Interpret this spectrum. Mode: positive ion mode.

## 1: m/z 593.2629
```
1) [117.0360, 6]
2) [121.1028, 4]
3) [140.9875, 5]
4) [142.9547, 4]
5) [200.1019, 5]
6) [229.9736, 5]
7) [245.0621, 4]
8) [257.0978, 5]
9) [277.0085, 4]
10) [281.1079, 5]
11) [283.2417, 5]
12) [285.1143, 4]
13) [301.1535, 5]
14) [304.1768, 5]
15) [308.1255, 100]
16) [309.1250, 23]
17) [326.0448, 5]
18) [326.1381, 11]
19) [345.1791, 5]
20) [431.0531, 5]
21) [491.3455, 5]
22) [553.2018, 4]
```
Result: Tentative composition C31H37N4O8+. Retention 313 s.
Peaks: 257.0978 C7H17N2O8+ | 281.1079 C20H13N2+ | 283.2417 C21H31+ | 285.1143 C18H13N4+ | 301.1535 C17H21N2O3+ | 304.1768 C14H26NO6+ | 309.1250 C18H17N2O3+ | 326.1381 C19H20NO4+

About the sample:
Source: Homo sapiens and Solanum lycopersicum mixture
MS platform: maXis
Preparation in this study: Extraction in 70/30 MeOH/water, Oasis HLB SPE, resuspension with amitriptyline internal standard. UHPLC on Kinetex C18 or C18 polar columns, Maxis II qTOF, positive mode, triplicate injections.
Sample: extract: 70/30 methanol/water, SPE Oasis HLB; material: mixture of human serum (NIST SRM 1950), human fecal extracts and tomato seedling extract; serum percent: 0
Project: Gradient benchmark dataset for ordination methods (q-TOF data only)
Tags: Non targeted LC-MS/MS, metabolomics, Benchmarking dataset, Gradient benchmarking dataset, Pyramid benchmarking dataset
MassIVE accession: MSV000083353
